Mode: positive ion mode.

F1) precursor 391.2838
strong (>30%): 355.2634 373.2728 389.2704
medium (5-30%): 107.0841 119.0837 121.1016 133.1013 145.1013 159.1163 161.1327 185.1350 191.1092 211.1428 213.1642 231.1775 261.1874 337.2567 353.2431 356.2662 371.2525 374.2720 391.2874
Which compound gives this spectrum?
Tentatively cholic acid, CC(CCC(=O)O)C1CCC2C3C(O)CC4CC(O)CCC4(C)C3CC(O)C12C or a related isomer (C24H40O5, [M+H-H2O]+). Class: Steroids and steroid derivatives. Eluted at 335 s.
Assigned peaks: 121.1016 C9H13+; 133.1013 C10H13+; 145.1013 C11H13+; 159.1163 C12H15+; 161.1327 C12H17+; 213.1642 C16H21+; 355.2634 C24H35O2+ (loss of 2 H2O); 373.2728 C24H37O3+ (loss of H2O); 391.2874 C24H39O4+ (precursor)
Chance of each structure: 3beta-Hydroxy-11-oxo-5beta-cholan-24-oic Acid, CC(CCC(=O)O)C1CCC2C3CCC4CC(O)CCC4(C)C3C(=O)CC12C as [M+H]+: 6%; cholic acid, CC(CCC(=O)O)C1CCC2C3C(O)CC4CC(O)CCC4(C)C3CC(O)C12C as [M+H-H2O]+: 4%; 3a,7k-chenodeoxy-cholic-acid, CC(CCC(=O)O)C1CCC2C3C(=O)CC4CC(O)CCC4(C)C3CCC12C as [M+H]+: 4%; not listed: 86%

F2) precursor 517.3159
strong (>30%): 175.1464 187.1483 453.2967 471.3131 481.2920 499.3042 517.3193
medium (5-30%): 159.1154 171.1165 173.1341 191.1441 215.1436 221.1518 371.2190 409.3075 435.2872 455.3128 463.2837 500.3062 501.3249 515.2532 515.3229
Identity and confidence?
Ion formula C30H45O7+; adduct and structure open. This scan alone may not settle the call. Eluted at 337 s.

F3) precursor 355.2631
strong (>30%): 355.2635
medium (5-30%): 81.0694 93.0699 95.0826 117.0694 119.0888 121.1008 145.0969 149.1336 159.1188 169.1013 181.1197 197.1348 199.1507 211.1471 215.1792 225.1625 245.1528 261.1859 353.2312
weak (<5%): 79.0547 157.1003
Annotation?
Ion formula probably C24H35O2+. Eluted at 337 s.

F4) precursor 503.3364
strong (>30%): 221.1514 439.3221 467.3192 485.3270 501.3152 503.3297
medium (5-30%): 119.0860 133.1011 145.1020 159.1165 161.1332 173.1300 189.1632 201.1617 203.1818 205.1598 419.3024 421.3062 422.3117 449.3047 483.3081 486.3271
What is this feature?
C30H47O6+; most likely C30H46O6 as [M+H]+. No structure assigned. Eluted at 338 s.

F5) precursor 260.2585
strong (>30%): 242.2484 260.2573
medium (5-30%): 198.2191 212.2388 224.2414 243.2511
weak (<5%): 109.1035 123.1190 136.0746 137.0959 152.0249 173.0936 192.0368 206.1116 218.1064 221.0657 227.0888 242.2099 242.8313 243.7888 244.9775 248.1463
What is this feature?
Ion formula probably C15H34NO2+. This scan alone may not settle the call. Eluted at 339 s.
Assigned peaks: 242.2484 C15H32NO+ (loss of H2O); 260.2573 C15H34NO2+ (precursor)

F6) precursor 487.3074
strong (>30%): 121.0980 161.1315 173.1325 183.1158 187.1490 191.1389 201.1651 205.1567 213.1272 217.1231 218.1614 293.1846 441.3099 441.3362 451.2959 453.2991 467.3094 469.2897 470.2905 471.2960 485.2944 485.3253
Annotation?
Ion formula C29H43O6+; adduct and structure open. This scan alone may not settle the call. Eluted at 340 s.

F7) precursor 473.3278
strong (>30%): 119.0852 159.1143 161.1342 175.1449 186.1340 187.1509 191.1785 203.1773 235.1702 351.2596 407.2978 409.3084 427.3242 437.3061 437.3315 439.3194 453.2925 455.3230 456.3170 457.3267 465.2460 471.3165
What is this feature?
Ion formula probably C29H45O5+. Much of the strong signal is not assigned to this ion. Eluted at 340 s.

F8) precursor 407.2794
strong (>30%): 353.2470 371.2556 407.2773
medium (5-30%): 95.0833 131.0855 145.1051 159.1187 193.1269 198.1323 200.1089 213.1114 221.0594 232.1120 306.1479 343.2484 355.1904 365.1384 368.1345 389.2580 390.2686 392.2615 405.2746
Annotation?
C24H39O5+; most likely C24H38O5 as [M+H]+. No structure assigned. Eluted at 340 s.

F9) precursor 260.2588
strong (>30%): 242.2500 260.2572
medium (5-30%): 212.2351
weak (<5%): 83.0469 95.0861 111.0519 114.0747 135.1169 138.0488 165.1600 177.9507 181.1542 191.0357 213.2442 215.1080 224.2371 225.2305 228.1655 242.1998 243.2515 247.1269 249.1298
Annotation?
Ion formula probably C15H34NO2+. This scan alone may not settle the call. Eluted at 341 s.

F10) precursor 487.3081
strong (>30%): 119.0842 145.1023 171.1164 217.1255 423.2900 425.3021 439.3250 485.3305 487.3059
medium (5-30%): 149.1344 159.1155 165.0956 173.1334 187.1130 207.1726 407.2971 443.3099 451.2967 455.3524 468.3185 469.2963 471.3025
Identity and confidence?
Ion formula C29H43O6+; adduct and structure open. This scan alone may not settle the call. Eluted at 341 s.

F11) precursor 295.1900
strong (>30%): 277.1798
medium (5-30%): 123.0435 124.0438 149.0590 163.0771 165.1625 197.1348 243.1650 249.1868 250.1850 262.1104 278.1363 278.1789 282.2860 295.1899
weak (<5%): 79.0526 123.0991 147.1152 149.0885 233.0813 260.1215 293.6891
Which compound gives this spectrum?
C17H27O4+; most likely C17H26O4 as [M+H]+. No structure assigned. Eluted at 342 s.
Assigned peaks: 123.0435 C7H7O2+; 149.0590 C9H9O2+; 277.1798 C17H25O3+ (loss of H2O); 295.1899 C17H27O4+ (precursor)

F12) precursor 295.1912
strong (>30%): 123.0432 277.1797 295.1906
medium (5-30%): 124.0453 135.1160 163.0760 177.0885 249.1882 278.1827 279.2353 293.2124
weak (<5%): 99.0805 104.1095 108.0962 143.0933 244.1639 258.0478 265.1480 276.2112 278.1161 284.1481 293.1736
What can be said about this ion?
C17H27O4+; most likely C17H26O4 as [M+H]+. No structure assigned. Eluted at 343 s.
Assigned peaks: 123.0432 C7H7O2+; 135.1160 C10H15+; 163.0760 C10H11O2+; 277.1797 C17H25O3+ (loss of H2O); 295.1906 C17H27O4+ (precursor)
Chance of each structure for C17H26O4 [M+H]+: 2-decyl-4,6-dihydroxybenzoic acid, CCCCCCCCCCc1cc(O)cc(O)c1C(=O)O: 14%; not listed: 86%

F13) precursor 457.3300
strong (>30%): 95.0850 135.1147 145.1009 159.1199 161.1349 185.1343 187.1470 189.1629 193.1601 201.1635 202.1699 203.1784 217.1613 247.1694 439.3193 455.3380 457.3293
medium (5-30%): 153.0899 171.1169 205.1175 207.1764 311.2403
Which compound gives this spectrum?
Ion formula C29H45O4+; adduct and structure open. Eluted at 343 s.

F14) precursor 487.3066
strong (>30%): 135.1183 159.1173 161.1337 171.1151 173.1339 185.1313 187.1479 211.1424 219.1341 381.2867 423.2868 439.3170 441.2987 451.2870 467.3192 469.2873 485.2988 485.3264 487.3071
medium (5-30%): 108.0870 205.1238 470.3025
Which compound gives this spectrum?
Ion formula probably C29H43O6+. Eluted at 343 s.

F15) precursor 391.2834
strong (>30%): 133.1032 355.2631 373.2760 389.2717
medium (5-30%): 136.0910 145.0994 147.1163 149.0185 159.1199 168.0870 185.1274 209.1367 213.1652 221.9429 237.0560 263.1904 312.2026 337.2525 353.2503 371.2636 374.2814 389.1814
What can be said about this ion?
Ion formula C24H39O4+; adduct and structure open. Much of the strong signal is not assigned to this ion. Eluted at 343 s.

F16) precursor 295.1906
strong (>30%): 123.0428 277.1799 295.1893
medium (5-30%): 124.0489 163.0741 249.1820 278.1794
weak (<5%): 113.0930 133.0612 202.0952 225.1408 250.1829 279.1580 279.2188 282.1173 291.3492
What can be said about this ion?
C17H27O4+; most likely C17H26O4 as [M+H]+. No structure assigned. Eluted at 344 s.
Assigned peaks: 277.1799 C17H25O3+ (loss of H2O); 295.1893 C17H27O4+ (precursor)

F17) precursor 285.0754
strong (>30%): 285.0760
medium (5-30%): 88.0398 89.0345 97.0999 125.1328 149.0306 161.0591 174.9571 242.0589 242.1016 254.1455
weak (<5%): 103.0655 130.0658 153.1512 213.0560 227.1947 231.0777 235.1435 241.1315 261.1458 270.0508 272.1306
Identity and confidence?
Ion formula probably C16H13O5+. Eluted at 344 s.

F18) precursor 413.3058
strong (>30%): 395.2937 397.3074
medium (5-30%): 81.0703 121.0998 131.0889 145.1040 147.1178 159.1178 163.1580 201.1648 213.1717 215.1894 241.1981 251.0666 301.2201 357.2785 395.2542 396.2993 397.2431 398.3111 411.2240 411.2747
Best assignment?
Mass differences fit H2O to 395.2937. Fragments with one fitting formula: 81.0703 C6H9+. Formula: undetermined. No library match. Eluted at 345 s.

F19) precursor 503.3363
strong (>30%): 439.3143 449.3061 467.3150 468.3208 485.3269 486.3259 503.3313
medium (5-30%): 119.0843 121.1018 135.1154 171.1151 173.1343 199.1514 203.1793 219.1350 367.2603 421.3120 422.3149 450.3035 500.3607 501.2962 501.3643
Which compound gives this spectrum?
Ion formula C30H47O6+; adduct and structure open. This scan alone may not settle the call. Eluted at 346 s.
Assigned peaks: 121.1018 C9H13+; 203.1793 C15H23+; 421.3120 C29H41O2+ (loss of CH6O4); 449.3061 C30H41O3+ (loss of 3 H2O); 467.3150 C30H43O4+ (loss of 2 H2O); 485.3269 C30H45O5+ (loss of H2O); 503.3313 C30H47O6+ (precursor)

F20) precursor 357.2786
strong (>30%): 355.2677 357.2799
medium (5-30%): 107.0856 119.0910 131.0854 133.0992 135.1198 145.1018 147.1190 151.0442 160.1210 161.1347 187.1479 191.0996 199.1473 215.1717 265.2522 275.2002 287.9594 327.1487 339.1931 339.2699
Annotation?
Ion formula probably C24H37O2+. Eluted at 347 s.

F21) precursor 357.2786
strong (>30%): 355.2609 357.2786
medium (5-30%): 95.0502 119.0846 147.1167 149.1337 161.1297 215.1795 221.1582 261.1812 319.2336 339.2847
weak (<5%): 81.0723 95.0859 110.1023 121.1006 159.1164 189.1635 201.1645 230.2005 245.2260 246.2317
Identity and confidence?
Ion formula probably C24H37O2+. Eluted at 348 s.

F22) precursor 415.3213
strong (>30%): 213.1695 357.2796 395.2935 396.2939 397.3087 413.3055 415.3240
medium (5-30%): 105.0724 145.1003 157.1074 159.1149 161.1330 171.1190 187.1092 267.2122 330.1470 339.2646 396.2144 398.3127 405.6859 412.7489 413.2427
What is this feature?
Tentative formulas, best first: C27H43O3+, score 0.91. Assuming C27H43O3+: fragments: 397.3087 C27H41O2+, 357.2796 C24H37O2+, 267.2122 C20H27+, 161.1330 C12H17+, 145.1003 C11H13+. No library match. Eluted at 348 s.

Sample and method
Organism: Mus musculus
Instrument: maXis
Method: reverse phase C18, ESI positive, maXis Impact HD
Antibiotics: none
Extract: ethanol-water (9:1)
Treatment: normal chow diet
Time: 2-3 months
Material: feces
Strain: FVB
Title: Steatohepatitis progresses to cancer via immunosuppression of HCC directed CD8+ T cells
